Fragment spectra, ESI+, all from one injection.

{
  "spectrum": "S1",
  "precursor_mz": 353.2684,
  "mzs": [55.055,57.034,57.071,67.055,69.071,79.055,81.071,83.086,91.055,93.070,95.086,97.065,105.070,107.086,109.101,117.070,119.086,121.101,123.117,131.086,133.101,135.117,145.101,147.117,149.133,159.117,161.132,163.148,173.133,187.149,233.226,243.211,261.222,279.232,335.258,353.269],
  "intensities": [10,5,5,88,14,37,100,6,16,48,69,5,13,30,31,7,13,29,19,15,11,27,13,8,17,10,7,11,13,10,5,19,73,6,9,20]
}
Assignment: A weak lead: MG 18:3, C21H36O4, [M+H]+. Collision energy 27.5.
Peak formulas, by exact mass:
m/z 55.055 C4H7+
m/z 57.034 C3H5O+
m/z 57.071 C4H9+
m/z 67.055 C5H7+
m/z 69.071 C5H9+
m/z 79.055 C6H7+
m/z 81.071 C6H9+
m/z 83.086 C6H11+
m/z 91.055 C7H7+
m/z 93.070 C7H9+
m/z 95.086 C7H11+
m/z 97.065 C6H9O+
m/z 105.070 C8H9+
m/z 107.086 C8H11+
m/z 109.101 C8H13+
m/z 117.070 C9H9+
m/z 119.086 C9H11+
m/z 121.101 C9H13+
m/z 123.117 C9H15+
m/z 131.086 C10H11+
m/z 133.101 C10H13+
m/z 135.117 C10H15+
m/z 145.101 C11H13+
m/z 147.117 C11H15+
m/z 149.133 C11H17+
m/z 159.117 C12H15+ loss of C9H22O4
m/z 161.132 C12H17+ loss of C9H20O4
m/z 163.148 C12H19+ loss of C9H18O4
m/z 173.133 C13H17+ loss of C8H20O4
m/z 187.149 C14H19+ loss of C7H18O4
m/z 233.226 C17H29+ loss of C4H8O4
m/z 243.211 C18H27+ loss of C3H10O4
m/z 261.222 C18H29O+ loss of C3H8O3
m/z 279.232 C18H31O2+ loss of C3H6O2
m/z 335.258 C21H35O3+ loss of H2O
m/z 353.269 precursor

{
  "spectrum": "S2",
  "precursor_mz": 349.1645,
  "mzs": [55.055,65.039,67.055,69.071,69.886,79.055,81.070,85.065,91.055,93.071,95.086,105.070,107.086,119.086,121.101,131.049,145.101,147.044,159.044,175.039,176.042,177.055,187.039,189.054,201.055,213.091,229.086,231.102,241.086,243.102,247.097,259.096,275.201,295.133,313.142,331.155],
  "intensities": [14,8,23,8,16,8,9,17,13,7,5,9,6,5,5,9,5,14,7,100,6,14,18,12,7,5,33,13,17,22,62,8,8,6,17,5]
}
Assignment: [M+H]+ of C19H24O6; best candidate, uncertain: CC(C)C(=O)Cc1c(OCC(O)C(C)(C)O)ccc2ccc(=O)oc12. Likely class: Coumarins and derivatives. Collision energy 27.5.
Structure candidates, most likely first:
CC(C)C(=O)Cc1c(OCC(O)C(C)(C)O)ccc2ccc(=O)oc12 as [M+H]+ 0.58
CC(C)(O)C(O)COc1ccc2ccc(=O)oc2c1CC(O)C(C)(C)O as [M+H-H2O]+ 0.04
other 0.38
Peak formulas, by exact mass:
m/z 55.055 C4H7+
m/z 65.039 C5H5+
m/z 67.055 C5H7+
m/z 69.071 C5H9+
m/z 79.055 C6H7+
m/z 81.070 C6H9+
m/z 85.065 C5H9O+
m/z 91.055 C7H7+
m/z 93.071 C7H9+
m/z 95.086 C7H11+
m/z 105.070 C8H9+
m/z 107.086 C8H11+
m/z 119.086 C9H11+
m/z 121.101 C9H13+
m/z 131.049 C9H7O+
m/z 145.101 C11H13+
m/z 147.044 C9H7O2+
m/z 159.044 C10H7O2+ loss of C9H18O4
m/z 175.039 C10H7O3+ loss of C9H18O3
m/z 177.055 C10H9O3+ loss of C9H16O3
m/z 187.039 C11H7O3+ loss of C8H18O3
m/z 189.054 C11H9O3+ loss of C8H16O3
m/z 201.055 C12H9O3+ loss of C7H16O3
m/z 213.091 C14H13O2+ loss of C5H12O4
m/z 229.086 C14H13O3+ loss of C5H12O3
m/z 231.102 C14H15O3+ loss of C5H10O3
m/z 243.102 C15H15O3+ loss of C4H10O3
m/z 247.097 C14H15O4+ loss of C5H10O2
m/z 259.096 C15H15O4+ loss of C4H10O2
m/z 295.133 C19H19O3+ loss of 3 H2O
m/z 331.155 C19H23O5+ loss of H2O

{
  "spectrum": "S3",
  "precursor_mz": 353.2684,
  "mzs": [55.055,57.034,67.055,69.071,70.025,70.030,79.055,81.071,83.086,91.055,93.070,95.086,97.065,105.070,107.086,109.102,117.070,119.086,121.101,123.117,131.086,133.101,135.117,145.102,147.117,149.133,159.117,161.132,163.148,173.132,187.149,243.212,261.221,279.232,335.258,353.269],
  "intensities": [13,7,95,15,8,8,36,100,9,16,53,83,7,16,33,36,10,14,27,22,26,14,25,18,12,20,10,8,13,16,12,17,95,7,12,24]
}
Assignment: A weak lead: MG 18:3, C21H36O4, [M+H]+. Collision energy 27.5.
Peak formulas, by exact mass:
m/z 55.055 C4H7+
m/z 57.034 C3H5O+
m/z 67.055 C5H7+
m/z 69.071 C5H9+
m/z 79.055 C6H7+
m/z 81.071 C6H9+
m/z 83.086 C6H11+
m/z 91.055 C7H7+
m/z 93.070 C7H9+
m/z 95.086 C7H11+
m/z 97.065 C6H9O+
m/z 105.070 C8H9+
m/z 107.086 C8H11+
m/z 109.102 C8H13+
m/z 117.070 C9H9+
m/z 119.086 C9H11+
m/z 121.101 C9H13+
m/z 123.117 C9H15+
m/z 131.086 C10H11+
m/z 133.101 C10H13+
m/z 135.117 C10H15+
m/z 145.102 C11H13+
m/z 147.117 C11H15+
m/z 149.133 C11H17+
m/z 159.117 C12H15+ loss of C9H22O4
m/z 161.132 C12H17+ loss of C9H20O4
m/z 163.148 C12H19+ loss of C9H18O4
m/z 173.132 C13H17+ loss of C8H20O4
m/z 187.149 C14H19+ loss of C7H18O4
m/z 243.212 C18H27+ loss of C3H10O4
m/z 261.221 C18H29O+ loss of C3H8O3
m/z 279.232 C18H31O2+ loss of C3H6O2
m/z 335.258 C21H35O3+ loss of H2O
m/z 353.269 precursor

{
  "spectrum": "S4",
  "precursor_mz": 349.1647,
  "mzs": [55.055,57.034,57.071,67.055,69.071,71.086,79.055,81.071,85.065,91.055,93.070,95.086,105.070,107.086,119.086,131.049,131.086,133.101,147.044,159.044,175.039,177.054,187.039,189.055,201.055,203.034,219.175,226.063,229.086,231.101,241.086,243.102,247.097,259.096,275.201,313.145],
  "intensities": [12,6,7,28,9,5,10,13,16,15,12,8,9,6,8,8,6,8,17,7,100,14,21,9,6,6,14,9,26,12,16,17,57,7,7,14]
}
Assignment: [M+H]+ of C19H24O6; best candidate, uncertain: CC(C)C(=O)Cc1c(OCC(O)C(C)(C)O)ccc2ccc(=O)oc12. Likely class: Coumarins and derivatives. Collision energy 27.5.
Structure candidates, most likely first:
CC(C)C(=O)Cc1c(OCC(O)C(C)(C)O)ccc2ccc(=O)oc12 as [M+H]+ 0.57
CC(C)(O)C(O)COc1ccc2ccc(=O)oc2c1CC(O)C(C)(C)O as [M+H-H2O]+ 0.04
other 0.39
Peak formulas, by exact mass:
m/z 55.055 C4H7+
m/z 57.034 C3H5O+
m/z 57.071 C4H9+
m/z 67.055 C5H7+
m/z 69.071 C5H9+
m/z 71.086 C5H11+
m/z 79.055 C6H7+
m/z 81.071 C6H9+
m/z 85.065 C5H9O+
m/z 91.055 C7H7+
m/z 93.070 C7H9+
m/z 95.086 C7H11+
m/z 105.070 C8H9+
m/z 107.086 C8H11+
m/z 119.086 C9H11+
m/z 131.049 C9H7O+
m/z 131.086 C10H11+
m/z 133.101 C10H13+
m/z 147.044 C9H7O2+
m/z 159.044 C10H7O2+ loss of C9H18O4
m/z 175.039 C10H7O3+ loss of C9H18O3
m/z 177.054 C10H9O3+ loss of C9H16O3
m/z 187.039 C11H7O3+ loss of C8H18O3
m/z 189.055 C11H9O3+ loss of C8H16O3
m/z 201.055 C12H9O3+ loss of C7H16O3
m/z 203.034 C11H7O4+ loss of C8H18O2
m/z 219.175 C15H23O+ loss of C4H2O5
m/z 229.086 C14H13O3+ loss of C5H12O3
m/z 231.101 C14H15O3+ loss of C5H10O3
m/z 243.102 C15H15O3+ loss of C4H10O3
m/z 247.097 C14H15O4+ loss of C5H10O2
m/z 259.096 C15H15O4+ loss of C4H10O2

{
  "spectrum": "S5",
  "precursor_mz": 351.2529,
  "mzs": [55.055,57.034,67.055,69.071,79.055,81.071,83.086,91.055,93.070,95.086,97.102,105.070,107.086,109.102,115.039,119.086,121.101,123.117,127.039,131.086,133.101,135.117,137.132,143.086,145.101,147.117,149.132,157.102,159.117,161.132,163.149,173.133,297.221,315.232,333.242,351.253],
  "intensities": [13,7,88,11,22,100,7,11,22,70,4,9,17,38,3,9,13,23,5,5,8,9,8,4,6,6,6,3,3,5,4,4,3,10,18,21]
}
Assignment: A weak lead: MG 18:3;O, C21H36O5, [M+H-H2O]+. Collision energy 27.5.
Peak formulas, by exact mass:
m/z 55.055 C4H7+
m/z 57.034 C3H5O+
m/z 67.055 C5H7+
m/z 69.071 C5H9+
m/z 79.055 C6H7+
m/z 81.071 C6H9+
m/z 83.086 C6H11+
m/z 91.055 C7H7+
m/z 93.070 C7H9+
m/z 95.086 C7H11+
m/z 105.070 C8H9+
m/z 107.086 C8H11+
m/z 109.102 C8H13+
m/z 119.086 C9H11+
m/z 121.101 C9H13+
m/z 123.117 C9H15+
m/z 127.039 C6H7O3+
m/z 131.086 C10H11+
m/z 133.101 C10H13+
m/z 135.117 C10H15+
m/z 137.132 C10H17+
m/z 145.101 C11H13+
m/z 147.117 C11H15+
m/z 149.132 C11H17+
m/z 161.132 C12H17+ loss of C9H18O4
m/z 173.133 C13H17+ loss of C8H18O4
m/z 315.232 C21H31O2+ loss of 2 H2O
m/z 333.242 C21H33O3+ loss of H2O
m/z 351.253 precursor

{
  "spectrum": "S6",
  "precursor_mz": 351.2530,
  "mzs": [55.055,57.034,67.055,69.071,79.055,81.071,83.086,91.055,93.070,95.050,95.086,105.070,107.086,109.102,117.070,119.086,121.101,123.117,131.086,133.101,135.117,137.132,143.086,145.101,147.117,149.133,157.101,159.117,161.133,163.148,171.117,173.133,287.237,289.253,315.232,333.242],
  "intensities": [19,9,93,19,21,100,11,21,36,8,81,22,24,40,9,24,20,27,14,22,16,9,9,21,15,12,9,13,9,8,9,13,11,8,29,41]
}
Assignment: A weak lead: MG 18:3;O, C21H36O5, [M+H-H2O]+. Collision energy 27.5.
Peak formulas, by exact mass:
m/z 55.055 C4H7+
m/z 57.034 C3H5O+
m/z 67.055 C5H7+
m/z 69.071 C5H9+
m/z 79.055 C6H7+
m/z 81.071 C6H9+
m/z 83.086 C6H11+
m/z 91.055 C7H7+
m/z 93.070 C7H9+
m/z 95.050 C6H7O+
m/z 95.086 C7H11+
m/z 105.070 C8H9+
m/z 107.086 C8H11+
m/z 109.102 C8H13+
m/z 117.070 C9H9+
m/z 119.086 C9H11+
m/z 121.101 C9H13+
m/z 123.117 C9H15+
m/z 131.086 C10H11+
m/z 133.101 C10H13+
m/z 135.117 C10H15+
m/z 137.132 C10H17+
m/z 143.086 C11H11+
m/z 145.101 C11H13+
m/z 147.117 C11H15+
m/z 149.133 C11H17+
m/z 157.101 C12H13+ loss of C9H22O4
m/z 159.117 C12H15+ loss of C9H20O4
m/z 161.133 C12H17+ loss of C9H18O4
m/z 163.148 C12H19+ loss of C9H16O4
m/z 171.117 C13H15+ loss of C8H20O4
m/z 173.133 C13H17+ loss of C8H18O4
m/z 287.237 C20H31O+ loss of CH2O2 + H2O
m/z 289.253 C20H33O+ loss of CH2O3
m/z 315.232 C21H31O2+ loss of 2 H2O

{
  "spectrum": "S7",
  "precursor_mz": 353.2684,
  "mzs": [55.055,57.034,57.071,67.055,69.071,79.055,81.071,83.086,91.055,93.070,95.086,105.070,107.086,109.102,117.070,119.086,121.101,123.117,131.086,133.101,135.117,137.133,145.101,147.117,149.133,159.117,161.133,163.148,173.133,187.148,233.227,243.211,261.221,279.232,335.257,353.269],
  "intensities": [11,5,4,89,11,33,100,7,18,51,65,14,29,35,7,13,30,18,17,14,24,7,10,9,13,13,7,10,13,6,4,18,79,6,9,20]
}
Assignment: A weak lead: MG 18:3, C21H36O4, [M+H]+. Collision energy 27.5.
Peak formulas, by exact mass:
m/z 55.055 C4H7+
m/z 57.034 C3H5O+
m/z 57.071 C4H9+
m/z 67.055 C5H7+
m/z 69.071 C5H9+
m/z 79.055 C6H7+
m/z 81.071 C6H9+
m/z 83.086 C6H11+
m/z 91.055 C7H7+
m/z 93.070 C7H9+
m/z 95.086 C7H11+
m/z 105.070 C8H9+
m/z 107.086 C8H11+
m/z 109.102 C8H13+
m/z 117.070 C9H9+
m/z 119.086 C9H11+
m/z 121.101 C9H13+
m/z 123.117 C9H15+
m/z 131.086 C10H11+
m/z 133.101 C10H13+
m/z 135.117 C10H15+
m/z 137.133 C10H17+
m/z 145.101 C11H13+
m/z 147.117 C11H15+
m/z 149.133 C11H17+
m/z 159.117 C12H15+ loss of C9H22O4
m/z 161.133 C12H17+ loss of C9H20O4
m/z 163.148 C12H19+ loss of C9H18O4
m/z 173.133 C13H17+ loss of C8H20O4
m/z 187.148 C14H19+ loss of C7H18O4
m/z 243.211 C18H27+ loss of C3H10O4
m/z 261.221 C18H29O+ loss of C3H8O3
m/z 279.232 C18H31O2+ loss of C3H6O2
m/z 353.269 precursor

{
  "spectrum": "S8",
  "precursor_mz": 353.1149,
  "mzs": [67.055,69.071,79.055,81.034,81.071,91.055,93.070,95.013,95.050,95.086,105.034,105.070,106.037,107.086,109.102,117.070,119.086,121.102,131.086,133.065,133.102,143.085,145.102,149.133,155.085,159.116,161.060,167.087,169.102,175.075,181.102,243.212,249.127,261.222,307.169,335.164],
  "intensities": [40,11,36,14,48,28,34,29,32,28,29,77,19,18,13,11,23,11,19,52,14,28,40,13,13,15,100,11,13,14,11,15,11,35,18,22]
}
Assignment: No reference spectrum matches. Formula candidates: C17H22O6P+ (71% of fragment height). Low-mass fragments fit 155.085 C12H11+, 149.133 C11H17+, 145.102 C11H13+, 143.085 C11H11+, 133.102 C10H13+, 131.086 C10H11+, 119.086 C9H11+, 117.070 C9H9+, 109.102 C8H13+, 107.086 C8H11+, 105.070 C8H9+, 95.086 C7H11+, 95.050 C6H7O+, 95.013 C5H3O2+, 93.070 C7H9+, 91.055 C7H7+. Possible markers: 91.055 (benzyl or tropylium). Collision energy 27.5.

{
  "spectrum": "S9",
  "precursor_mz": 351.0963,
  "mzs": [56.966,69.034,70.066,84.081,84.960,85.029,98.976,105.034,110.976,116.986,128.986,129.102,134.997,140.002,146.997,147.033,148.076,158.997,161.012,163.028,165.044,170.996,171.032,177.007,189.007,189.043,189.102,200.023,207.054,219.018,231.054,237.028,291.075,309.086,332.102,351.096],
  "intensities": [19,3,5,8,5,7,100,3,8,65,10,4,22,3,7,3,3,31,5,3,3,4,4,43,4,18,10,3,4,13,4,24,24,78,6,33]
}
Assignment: Likely calcium adduct ion: CaC12H23O9+. Collision energy 27.5.

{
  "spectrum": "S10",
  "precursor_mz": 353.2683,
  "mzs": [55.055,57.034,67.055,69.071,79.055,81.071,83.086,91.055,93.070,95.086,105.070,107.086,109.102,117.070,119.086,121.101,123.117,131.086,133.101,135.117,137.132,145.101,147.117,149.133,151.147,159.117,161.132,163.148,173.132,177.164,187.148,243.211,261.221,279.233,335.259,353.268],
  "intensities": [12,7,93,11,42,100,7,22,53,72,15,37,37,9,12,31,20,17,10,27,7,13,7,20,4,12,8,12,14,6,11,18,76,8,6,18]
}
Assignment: A weak lead: MG 18:3, C21H36O4, [M+H]+. Collision energy 27.5.
Peak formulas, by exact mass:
m/z 55.055 C4H7+
m/z 57.034 C3H5O+
m/z 67.055 C5H7+
m/z 69.071 C5H9+
m/z 79.055 C6H7+
m/z 81.071 C6H9+
m/z 83.086 C6H11+
m/z 91.055 C7H7+
m/z 93.070 C7H9+
m/z 95.086 C7H11+
m/z 105.070 C8H9+
m/z 107.086 C8H11+
m/z 109.102 C8H13+
m/z 117.070 C9H9+
m/z 119.086 C9H11+
m/z 121.101 C9H13+
m/z 123.117 C9H15+
m/z 131.086 C10H11+
m/z 133.101 C10H13+
m/z 135.117 C10H15+
m/z 137.132 C10H17+
m/z 145.101 C11H13+
m/z 147.117 C11H15+
m/z 149.133 C11H17+
m/z 159.117 C12H15+ loss of C9H22O4
m/z 161.132 C12H17+ loss of C9H20O4
m/z 163.148 C12H19+ loss of C9H18O4
m/z 173.132 C13H17+ loss of C8H20O4
m/z 177.164 C13H21+ loss of C8H16O4
m/z 187.148 C14H19+ loss of C7H18O4
m/z 243.211 C18H27+ loss of C3H10O4
m/z 261.221 C18H29O+ loss of C3H8O3
m/z 279.233 C18H31O2+ loss of C3H6O2
m/z 335.259 C21H35O3+ loss of H2O
m/z 353.268 precursor

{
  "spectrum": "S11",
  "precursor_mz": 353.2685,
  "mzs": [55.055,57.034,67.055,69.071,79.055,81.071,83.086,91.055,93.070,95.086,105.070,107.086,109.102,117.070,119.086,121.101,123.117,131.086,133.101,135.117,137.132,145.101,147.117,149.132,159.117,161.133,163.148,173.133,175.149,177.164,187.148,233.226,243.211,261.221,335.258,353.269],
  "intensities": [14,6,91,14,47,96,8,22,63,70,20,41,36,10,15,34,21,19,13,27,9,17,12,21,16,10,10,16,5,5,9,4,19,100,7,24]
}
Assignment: A weak lead: MG 18:3, C21H36O4, [M+H]+. Collision energy 27.5.
Peak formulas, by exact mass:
m/z 55.055 C4H7+
m/z 57.034 C3H5O+
m/z 67.055 C5H7+
m/z 69.071 C5H9+
m/z 79.055 C6H7+
m/z 81.071 C6H9+
m/z 83.086 C6H11+
m/z 91.055 C7H7+
m/z 93.070 C7H9+
m/z 95.086 C7H11+
m/z 105.070 C8H9+
m/z 107.086 C8H11+
m/z 109.102 C8H13+
m/z 117.070 C9H9+
m/z 119.086 C9H11+
m/z 121.101 C9H13+
m/z 123.117 C9H15+
m/z 131.086 C10H11+
m/z 133.101 C10H13+
m/z 135.117 C10H15+
m/z 137.132 C10H17+
m/z 145.101 C11H13+
m/z 147.117 C11H15+
m/z 149.132 C11H17+
m/z 159.117 C12H15+ loss of C9H22O4
m/z 161.133 C12H17+ loss of C9H20O4
m/z 163.148 C12H19+ loss of C9H18O4
m/z 173.133 C13H17+ loss of C8H20O4
m/z 175.149 C13H19+ loss of C8H18O4
m/z 177.164 C13H21+ loss of C8H16O4
m/z 187.148 C14H19+ loss of C7H18O4
m/z 243.211 C18H27+ loss of C3H10O4
m/z 261.221 C18H29O+ loss of C3H8O3
m/z 335.258 C21H35O3+ loss of H2O
m/z 353.269 precursor

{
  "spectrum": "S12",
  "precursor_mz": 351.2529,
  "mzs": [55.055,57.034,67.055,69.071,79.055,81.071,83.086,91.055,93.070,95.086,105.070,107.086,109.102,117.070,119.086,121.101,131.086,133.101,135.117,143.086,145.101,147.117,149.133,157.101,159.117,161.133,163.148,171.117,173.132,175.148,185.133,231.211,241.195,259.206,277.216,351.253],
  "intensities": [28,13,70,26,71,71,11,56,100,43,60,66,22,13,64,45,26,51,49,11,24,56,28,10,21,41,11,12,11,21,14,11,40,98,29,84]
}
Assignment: C21H35O4+; most likely C21H34O4 as [M+H]+. No structure assigned. Collision energy 27.5.
Peak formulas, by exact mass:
m/z 55.055 C4H7+
m/z 57.034 C3H5O+
m/z 67.055 C5H7+
m/z 69.071 C5H9+
m/z 79.055 C6H7+
m/z 81.071 C6H9+
m/z 83.086 C6H11+
m/z 91.055 C7H7+
m/z 93.070 C7H9+
m/z 95.086 C7H11+
m/z 105.070 C8H9+
m/z 107.086 C8H11+
m/z 109.102 C8H13+
m/z 117.070 C9H9+
m/z 119.086 C9H11+
m/z 121.101 C9H13+
m/z 131.086 C10H11+
m/z 133.101 C10H13+
m/z 135.117 C10H15+
m/z 143.086 C11H11+
m/z 145.101 C11H13+
m/z 147.117 C11H15+
m/z 149.133 C11H17+
m/z 157.101 C12H13+ loss of C9H22O4
m/z 159.117 C12H15+ loss of C9H20O4
m/z 161.133 C12H17+ loss of C9H18O4
m/z 163.148 C12H19+ loss of C9H16O4
m/z 171.117 C13H15+ loss of C8H20O4
m/z 173.132 C13H17+ loss of C8H18O4
m/z 175.148 C13H19+ loss of C8H16O4
m/z 185.133 C14H17+ loss of C7H18O4
m/z 231.211 C17H27+ loss of C4H8O4
m/z 241.195 C18H25+ loss of C3H10O4
m/z 259.206 C18H27O+ loss of C3H8O3
m/z 277.216 C18H29O2+ loss of C3H6O2
m/z 351.253 precursor

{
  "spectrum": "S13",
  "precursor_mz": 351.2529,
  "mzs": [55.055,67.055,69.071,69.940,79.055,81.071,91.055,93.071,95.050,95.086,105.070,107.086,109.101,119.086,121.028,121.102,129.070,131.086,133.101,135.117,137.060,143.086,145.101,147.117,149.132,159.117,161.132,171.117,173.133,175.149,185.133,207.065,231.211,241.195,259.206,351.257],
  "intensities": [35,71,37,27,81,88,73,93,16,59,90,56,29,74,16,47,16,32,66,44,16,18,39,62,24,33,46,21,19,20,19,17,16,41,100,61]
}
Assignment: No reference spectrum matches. No confident formula. Low-mass fragments fit 173.133 C13H17+, 161.132 C12H17+, 159.117 C12H15+, 149.132 C11H17+, 147.117 C11H15+, 145.101 C11H13+, 143.086 C11H11+, 137.060 C8H9O2+, 135.117 C10H15+, 133.101 C10H13+, 131.086 C10H11+, 129.070 C10H9+, 121.102 C9H13+, 119.086 C9H11+, 109.101 C8H13+, 107.086 C8H11+, 105.070 C8H9+, 95.050 C6H7O+, 91.055 C7H7+. Possible markers: 91.055 (benzyl or tropylium). Collision energy 27.5.

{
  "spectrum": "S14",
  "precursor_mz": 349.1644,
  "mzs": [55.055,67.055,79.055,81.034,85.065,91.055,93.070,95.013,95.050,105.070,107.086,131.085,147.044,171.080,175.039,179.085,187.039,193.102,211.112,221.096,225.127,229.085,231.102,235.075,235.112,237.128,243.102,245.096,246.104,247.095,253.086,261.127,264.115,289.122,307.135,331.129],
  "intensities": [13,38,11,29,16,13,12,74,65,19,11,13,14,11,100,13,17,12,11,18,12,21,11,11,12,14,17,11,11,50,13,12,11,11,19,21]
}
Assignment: C19H25O6+; most likely C19H24O6 as [M+H]+. No structure assigned. Collision energy 27.5.
Structure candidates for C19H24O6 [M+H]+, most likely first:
CC(C)C(=O)Cc1c(OCC(O)C(C)(C)O)ccc2ccc(=O)oc12 0.21
CC1CC(O)C2=C(CO)CC(O)CC2C12CC(c1ccoc1)OC2=O 0.07
other 0.72
Peak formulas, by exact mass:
m/z 55.055 C4H7+
m/z 67.055 C5H7+
m/z 79.055 C6H7+
m/z 81.034 C5H5O+
m/z 85.065 C5H9O+
m/z 91.055 C7H7+
m/z 93.070 C7H9+
m/z 95.013 C5H3O2+
m/z 95.050 C6H7O+
m/z 105.070 C8H9+
m/z 107.086 C8H11+
m/z 131.085 C10H11+
m/z 147.044 C9H7O2+
m/z 171.080 C12H11O+ loss of C7H14O5
m/z 175.039 C10H7O3+ loss of C9H18O3
m/z 179.085 C14H11+ loss of C5H14O6
m/z 187.039 C11H7O3+ loss of C8H18O3
m/z 211.112 C15H15O+ loss of C4H10O5
m/z 221.096 C16H13O+ loss of C3H12O5
m/z 225.127 C16H17O+ loss of C3H8O5
m/z 231.102 C14H15O3+ loss of C5H10O3
m/z 235.075 C16H11O2+ loss of C3H14O4
m/z 235.112 C17H15O+ loss of C2H10O5
m/z 237.128 C17H17O+ loss of C2H8O5
m/z 243.102 C15H15O3+ loss of C4H10O3
m/z 245.096 C18H13O+ loss of CH12O5
m/z 246.104 C18H14O+•
m/z 253.086 C16H13O3+ loss of C3H12O3
m/z 264.115 C18H16O2+•

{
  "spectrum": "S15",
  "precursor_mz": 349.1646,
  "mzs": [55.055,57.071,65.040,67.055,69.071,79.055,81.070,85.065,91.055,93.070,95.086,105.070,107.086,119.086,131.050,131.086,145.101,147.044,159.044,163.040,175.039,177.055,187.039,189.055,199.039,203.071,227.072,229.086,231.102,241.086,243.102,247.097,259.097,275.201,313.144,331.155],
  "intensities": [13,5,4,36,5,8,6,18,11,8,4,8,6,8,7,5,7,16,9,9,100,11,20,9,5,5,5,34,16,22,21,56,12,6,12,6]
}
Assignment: [M+H]+ of C19H24O6; best candidate, uncertain: CC(C)C(=O)Cc1c(OCC(O)C(C)(C)O)ccc2ccc(=O)oc12. Likely class: Coumarins and derivatives. Collision energy 27.5.
Structure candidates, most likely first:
CC(C)C(=O)Cc1c(OCC(O)C(C)(C)O)ccc2ccc(=O)oc12 as [M+H]+ 0.58
CC(C)(O)C(O)COc1ccc2ccc(=O)oc2c1CC(O)C(C)(C)O as [M+H-H2O]+ 0.04
other 0.38
Peak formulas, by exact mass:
m/z 55.055 C4H7+
m/z 57.071 C4H9+
m/z 65.040 C5H5+
m/z 67.055 C5H7+
m/z 69.071 C5H9+
m/z 79.055 C6H7+
m/z 81.070 C6H9+
m/z 85.065 C5H9O+
m/z 91.055 C7H7+
m/z 93.070 C7H9+
m/z 95.086 C7H11+
m/z 105.070 C8H9+
m/z 107.086 C8H11+
m/z 119.086 C9H11+
m/z 131.050 C9H7O+
m/z 131.086 C10H11+
m/z 145.101 C11H13+
m/z 147.044 C9H7O2+
m/z 159.044 C10H7O2+ loss of C9H18O4
m/z 163.040 C9H7O3+ loss of C10H18O3
m/z 175.039 C10H7O3+ loss of C9H18O3
m/z 177.055 C10H9O3+ loss of C9H16O3
m/z 187.039 C11H7O3+ loss of C8H18O3
m/z 189.055 C11H9O3+ loss of C8H16O3
m/z 203.071 C12H11O3+ loss of C7H14O3
m/z 229.086 C14H13O3+ loss of C5H12O3
m/z 231.102 C14H15O3+ loss of C5H10O3
m/z 243.102 C15H15O3+ loss of C4H10O3
m/z 247.097 C14H15O4+ loss of C5H10O2
m/z 259.097 C15H15O4+ loss of C4H10O2
m/z 313.144 C19H21O4+ loss of 2 H2O
m/z 331.155 C19H23O5+ loss of H2O

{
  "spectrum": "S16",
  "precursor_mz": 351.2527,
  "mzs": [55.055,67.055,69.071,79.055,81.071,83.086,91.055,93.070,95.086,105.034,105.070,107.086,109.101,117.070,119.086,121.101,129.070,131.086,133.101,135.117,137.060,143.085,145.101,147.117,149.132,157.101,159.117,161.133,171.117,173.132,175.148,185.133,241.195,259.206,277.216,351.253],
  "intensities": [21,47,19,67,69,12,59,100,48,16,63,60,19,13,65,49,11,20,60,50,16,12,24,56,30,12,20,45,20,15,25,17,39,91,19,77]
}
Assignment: C21H35O4+; most likely C21H34O4 as [M+H]+. No structure assigned. Collision energy 27.5.
Peak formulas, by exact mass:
m/z 55.055 C4H7+
m/z 67.055 C5H7+
m/z 69.071 C5H9+
m/z 79.055 C6H7+
m/z 81.071 C6H9+
m/z 83.086 C6H11+
m/z 91.055 C7H7+
m/z 93.070 C7H9+
m/z 95.086 C7H11+
m/z 105.034 C7H5O+
m/z 105.070 C8H9+
m/z 107.086 C8H11+
m/z 109.101 C8H13+
m/z 117.070 C9H9+
m/z 119.086 C9H11+
m/z 121.101 C9H13+
m/z 129.070 C10H9+
m/z 131.086 C10H11+
m/z 133.101 C10H13+
m/z 135.117 C10H15+
m/z 137.060 C8H9O2+
m/z 143.085 C11H11+
m/z 145.101 C11H13+
m/z 147.117 C11H15+
m/z 149.132 C11H17+
m/z 157.101 C12H13+ loss of C9H22O4
m/z 159.117 C12H15+ loss of C9H20O4
m/z 161.133 C12H17+ loss of C9H18O4
m/z 171.117 C13H15+ loss of C8H20O4
m/z 173.132 C13H17+ loss of C8H18O4
m/z 175.148 C13H19+ loss of C8H16O4
m/z 185.133 C14H17+ loss of C7H18O4
m/z 241.195 C18H25+ loss of C3H10O4
m/z 259.206 C18H27O+ loss of C3H8O3
m/z 277.216 C18H29O2+ loss of C3H6O2
m/z 351.253 precursor

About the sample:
Study organism: Citrus trifoliata
Acquired on: Q Exactive
Study: Reference metabolome of Citrus trifoliata, several tissues, redundant spectra removed
